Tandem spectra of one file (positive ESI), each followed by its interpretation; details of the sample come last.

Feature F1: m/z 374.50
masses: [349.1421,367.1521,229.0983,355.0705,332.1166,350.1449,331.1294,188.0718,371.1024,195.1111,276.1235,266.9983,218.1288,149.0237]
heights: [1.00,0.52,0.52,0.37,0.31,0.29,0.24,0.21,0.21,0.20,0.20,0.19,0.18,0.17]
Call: Reads as siloxane background ion. This scan alone may not settle the call. (p = 0.93). tR 372 s.

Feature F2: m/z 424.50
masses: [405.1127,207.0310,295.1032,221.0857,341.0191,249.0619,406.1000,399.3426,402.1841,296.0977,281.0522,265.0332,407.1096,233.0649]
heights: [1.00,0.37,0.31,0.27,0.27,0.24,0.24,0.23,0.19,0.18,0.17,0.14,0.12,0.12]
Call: Reads as siloxane background ion. This scan alone may not settle the call. (p = 0.93). tR 372 s.

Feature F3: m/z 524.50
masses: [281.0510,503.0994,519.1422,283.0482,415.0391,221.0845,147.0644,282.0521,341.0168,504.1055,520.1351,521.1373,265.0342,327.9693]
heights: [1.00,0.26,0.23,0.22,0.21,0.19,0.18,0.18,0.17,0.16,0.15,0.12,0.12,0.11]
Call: Reads as siloxane background ion. (p = 0.95). tR 375 s.

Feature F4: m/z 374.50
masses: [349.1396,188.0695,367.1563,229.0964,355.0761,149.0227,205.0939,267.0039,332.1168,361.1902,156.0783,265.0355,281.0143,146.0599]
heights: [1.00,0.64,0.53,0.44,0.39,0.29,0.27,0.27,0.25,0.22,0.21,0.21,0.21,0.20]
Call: Reads as siloxane background ion. This scan alone may not settle the call. (p = 0.93). tR 377 s.

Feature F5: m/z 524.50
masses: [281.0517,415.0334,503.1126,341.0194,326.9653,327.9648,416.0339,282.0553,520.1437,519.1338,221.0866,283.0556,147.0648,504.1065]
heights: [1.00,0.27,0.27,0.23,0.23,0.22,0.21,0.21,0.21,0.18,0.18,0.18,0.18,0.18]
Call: Reads as siloxane background ion. (p = 0.95). tR 374 s.

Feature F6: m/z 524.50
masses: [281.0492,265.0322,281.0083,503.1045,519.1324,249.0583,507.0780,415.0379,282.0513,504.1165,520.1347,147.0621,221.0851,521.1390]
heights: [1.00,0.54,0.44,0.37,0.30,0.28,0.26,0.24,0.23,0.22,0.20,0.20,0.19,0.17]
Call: Reads as siloxane background ion. (p = 0.95). tR 376 s.

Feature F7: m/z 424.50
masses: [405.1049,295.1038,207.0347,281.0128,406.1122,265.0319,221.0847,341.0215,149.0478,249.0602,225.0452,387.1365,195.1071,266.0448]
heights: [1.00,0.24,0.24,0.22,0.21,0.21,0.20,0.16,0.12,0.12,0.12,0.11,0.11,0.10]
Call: Reads as siloxane background ion. This scan alone may not settle the call. (p = 0.93). tR 375 s.

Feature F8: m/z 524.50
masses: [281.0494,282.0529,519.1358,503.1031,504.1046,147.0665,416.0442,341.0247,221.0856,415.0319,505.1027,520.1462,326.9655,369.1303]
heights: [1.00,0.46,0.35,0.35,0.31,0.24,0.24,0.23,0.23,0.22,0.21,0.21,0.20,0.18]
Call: Reads as siloxane background ion. (p = 0.95). tR 372 s.

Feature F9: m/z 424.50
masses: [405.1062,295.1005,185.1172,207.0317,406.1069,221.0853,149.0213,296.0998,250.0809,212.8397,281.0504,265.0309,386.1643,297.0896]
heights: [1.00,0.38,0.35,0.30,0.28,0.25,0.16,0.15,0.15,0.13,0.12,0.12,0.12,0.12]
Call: Reads as siloxane background ion. This scan alone may not settle the call. (p = 0.93). tR 373 s.

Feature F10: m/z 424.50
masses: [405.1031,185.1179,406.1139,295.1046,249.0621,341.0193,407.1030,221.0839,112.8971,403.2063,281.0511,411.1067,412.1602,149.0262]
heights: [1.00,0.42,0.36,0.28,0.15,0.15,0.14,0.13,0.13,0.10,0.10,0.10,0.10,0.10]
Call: Reads as siloxane background ion. This scan alone may not settle the call. (p = 0.93). tR 372 s.

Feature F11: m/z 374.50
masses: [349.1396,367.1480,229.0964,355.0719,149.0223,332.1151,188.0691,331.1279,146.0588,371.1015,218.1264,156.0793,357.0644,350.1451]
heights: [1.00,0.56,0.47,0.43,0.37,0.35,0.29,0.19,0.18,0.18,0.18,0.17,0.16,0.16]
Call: Reads as siloxane background ion. This scan alone may not settle the call. (p = 0.93). tR 372 s.

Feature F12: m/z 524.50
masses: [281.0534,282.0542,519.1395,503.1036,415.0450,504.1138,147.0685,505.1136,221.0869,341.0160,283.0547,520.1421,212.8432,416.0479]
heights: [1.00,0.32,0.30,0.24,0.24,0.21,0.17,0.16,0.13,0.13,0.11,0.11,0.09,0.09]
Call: Reads as siloxane background ion. (p = 0.95). tR 370 s.

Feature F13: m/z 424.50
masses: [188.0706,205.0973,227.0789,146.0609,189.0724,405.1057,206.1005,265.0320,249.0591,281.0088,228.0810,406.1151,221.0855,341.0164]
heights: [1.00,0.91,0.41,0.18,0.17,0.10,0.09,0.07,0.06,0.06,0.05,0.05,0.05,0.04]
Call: Reads as siloxane background ion. This scan alone may not settle the call. (p = 0.93). tR 376 s.

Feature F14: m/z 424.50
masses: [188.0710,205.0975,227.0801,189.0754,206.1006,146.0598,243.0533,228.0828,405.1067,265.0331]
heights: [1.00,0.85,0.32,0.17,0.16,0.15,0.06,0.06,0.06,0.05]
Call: Reads as siloxane background ion. This scan alone may not settle the call. (p = 0.93). tR 377 s.

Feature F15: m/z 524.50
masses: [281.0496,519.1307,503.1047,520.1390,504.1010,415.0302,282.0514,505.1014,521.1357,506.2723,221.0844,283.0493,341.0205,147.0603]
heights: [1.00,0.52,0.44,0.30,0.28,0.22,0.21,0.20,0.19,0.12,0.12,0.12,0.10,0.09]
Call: Reads as siloxane background ion. (p = 0.95). tR 372 s.

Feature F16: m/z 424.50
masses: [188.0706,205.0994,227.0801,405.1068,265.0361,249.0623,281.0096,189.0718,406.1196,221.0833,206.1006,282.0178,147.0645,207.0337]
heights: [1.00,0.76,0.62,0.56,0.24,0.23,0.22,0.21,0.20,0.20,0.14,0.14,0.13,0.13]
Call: Reads as siloxane background ion. This scan alone may not settle the call. (p = 0.93). tR 376 s.

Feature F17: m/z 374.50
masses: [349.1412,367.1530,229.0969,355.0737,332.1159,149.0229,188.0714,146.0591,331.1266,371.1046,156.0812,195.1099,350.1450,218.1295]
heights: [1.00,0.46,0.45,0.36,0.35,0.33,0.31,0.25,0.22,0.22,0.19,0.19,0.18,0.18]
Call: Reads as siloxane background ion. This scan alone may not settle the call. (p = 0.93). tR 374 s.

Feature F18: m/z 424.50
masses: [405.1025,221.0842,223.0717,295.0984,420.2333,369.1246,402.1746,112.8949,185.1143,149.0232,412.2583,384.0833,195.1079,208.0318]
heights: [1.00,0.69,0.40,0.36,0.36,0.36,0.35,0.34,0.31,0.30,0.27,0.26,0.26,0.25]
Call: Reads as siloxane background ion. This scan alone may not settle the call. (p = 0.93). tR 374 s.

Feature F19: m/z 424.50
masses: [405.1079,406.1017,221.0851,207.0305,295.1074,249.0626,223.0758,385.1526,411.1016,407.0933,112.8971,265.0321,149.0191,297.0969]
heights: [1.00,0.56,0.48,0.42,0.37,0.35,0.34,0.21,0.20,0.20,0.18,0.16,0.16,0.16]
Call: Reads as siloxane background ion. This scan alone may not settle the call. (p = 0.93). tR 374 s.

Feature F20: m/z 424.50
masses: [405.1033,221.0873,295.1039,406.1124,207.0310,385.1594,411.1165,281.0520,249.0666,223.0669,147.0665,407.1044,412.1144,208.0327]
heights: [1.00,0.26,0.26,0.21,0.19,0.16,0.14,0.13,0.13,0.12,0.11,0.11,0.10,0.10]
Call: Reads as siloxane background ion. This scan alone may not settle the call. (p = 0.93). tR 371 s.

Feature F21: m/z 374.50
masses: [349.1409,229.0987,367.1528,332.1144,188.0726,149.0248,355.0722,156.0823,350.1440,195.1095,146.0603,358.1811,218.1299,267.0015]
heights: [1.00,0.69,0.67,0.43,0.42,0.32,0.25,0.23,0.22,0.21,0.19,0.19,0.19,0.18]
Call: Reads as siloxane background ion. This scan alone may not settle the call. (p = 0.93). tR 373 s.

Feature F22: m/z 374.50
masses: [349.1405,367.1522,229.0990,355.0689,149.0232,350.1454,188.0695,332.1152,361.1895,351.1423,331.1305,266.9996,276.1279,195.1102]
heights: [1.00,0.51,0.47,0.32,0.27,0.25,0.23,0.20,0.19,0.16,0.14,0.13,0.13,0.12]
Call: Reads as siloxane background ion. This scan alone may not settle the call. (p = 0.93). tR 375 s.

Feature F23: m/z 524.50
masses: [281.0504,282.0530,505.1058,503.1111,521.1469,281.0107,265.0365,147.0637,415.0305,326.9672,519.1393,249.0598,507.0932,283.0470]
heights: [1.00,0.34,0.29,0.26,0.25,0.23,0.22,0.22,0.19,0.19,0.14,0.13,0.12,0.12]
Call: Reads as siloxane background ion. (p = 0.95). tR 376 s.

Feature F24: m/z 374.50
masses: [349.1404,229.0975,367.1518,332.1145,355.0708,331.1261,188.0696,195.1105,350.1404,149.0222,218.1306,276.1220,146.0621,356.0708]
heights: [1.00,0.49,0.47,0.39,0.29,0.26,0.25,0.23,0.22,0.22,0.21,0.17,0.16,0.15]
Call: Reads as siloxane background ion. This scan alone may not settle the call. (p = 0.93). tR 371 s.

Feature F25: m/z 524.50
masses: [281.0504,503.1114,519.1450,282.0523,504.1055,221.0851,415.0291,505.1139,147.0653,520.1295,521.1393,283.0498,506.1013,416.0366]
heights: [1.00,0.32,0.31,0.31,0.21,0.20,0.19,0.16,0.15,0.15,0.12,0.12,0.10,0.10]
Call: Reads as siloxane background ion. (p = 0.95). tR 371 s.

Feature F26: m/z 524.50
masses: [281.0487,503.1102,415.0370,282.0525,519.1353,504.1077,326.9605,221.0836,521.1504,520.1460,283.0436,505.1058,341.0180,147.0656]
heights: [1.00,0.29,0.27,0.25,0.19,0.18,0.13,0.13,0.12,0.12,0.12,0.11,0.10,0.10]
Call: Reads as siloxane background ion. (p = 0.95). tR 374 s.

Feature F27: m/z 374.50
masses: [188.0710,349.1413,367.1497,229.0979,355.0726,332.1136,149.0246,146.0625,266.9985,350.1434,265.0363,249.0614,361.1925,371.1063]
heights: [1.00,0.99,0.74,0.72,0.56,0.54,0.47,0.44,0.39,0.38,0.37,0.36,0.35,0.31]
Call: Reads as siloxane background ion. This scan alone may not settle the call. (p = 0.93). tR 376 s.

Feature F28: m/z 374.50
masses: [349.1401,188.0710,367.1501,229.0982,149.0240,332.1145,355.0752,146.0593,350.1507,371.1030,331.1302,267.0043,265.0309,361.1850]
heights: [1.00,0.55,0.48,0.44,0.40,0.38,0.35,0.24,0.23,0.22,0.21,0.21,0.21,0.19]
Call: Reads as siloxane background ion. This scan alone may not settle the call. (p = 0.93). tR 376 s.

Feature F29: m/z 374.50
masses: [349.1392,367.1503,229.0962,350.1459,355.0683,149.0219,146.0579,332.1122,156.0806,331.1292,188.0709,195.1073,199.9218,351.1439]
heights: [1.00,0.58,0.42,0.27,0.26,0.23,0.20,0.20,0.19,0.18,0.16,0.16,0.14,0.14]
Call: Reads as siloxane background ion. This scan alone may not settle the call. (p = 0.93). tR 374 s.

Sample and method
Source: Homo sapiens
Acquired on: TripleTOF 5600+
Run details: material: serum; method: SWATH positive mode; clinical group: NASH without carcinoma
Dataset: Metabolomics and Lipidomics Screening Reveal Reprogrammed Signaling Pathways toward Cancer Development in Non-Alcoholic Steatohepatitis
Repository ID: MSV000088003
